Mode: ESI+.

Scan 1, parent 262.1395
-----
102.052 : 2160
106.052 : 1346 <C6H6N2+•>
114.095 : 908
116.032 : 914
116.072 : 2154
118.085 : 5165 <C5H12NO2+>
125.069 : 1171
126.093 : 1196
129.102 : 9999 <C6H13N2O+>
130.051 : 4121 <C8H6N2+•>
130.086 : 1791 <C6H12NO2+>
130.104 : 1446
136.039 : 3606 <C7H6NO2+>
144.100 : 1546
146.089 : 1058
147.112 : 1678 <C6H15N2O2+>
148.058 : 1559
170.082 : 876
180.142 : 1277
181.099 : 1108
185.058 : 3300
197.166 : 1665
199.106 : 3525 <C9H15N2O3+ (CH5NO2 lost)>
203.106 : 1290
204.081 : 1797
226.141 : 1271
243.168 : 3969
260.194 : 1089
-----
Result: Likely formula C10H19N3O5 ([M+H]+, ion C10H20N3O5+). A better scan would help confirm this. It comes off at 1.2 min.

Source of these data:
Organism or sample type: Cutibacterium acnes
MS platform: maXis
Extract: methanol-water (4:1)
Time: day 6
Strain: KPA171202
Material: culture supernatant
Treatment: monoculture
Medium: BHI broth, anaerobic
Project: C.acnes and S.aureus BHI coculture
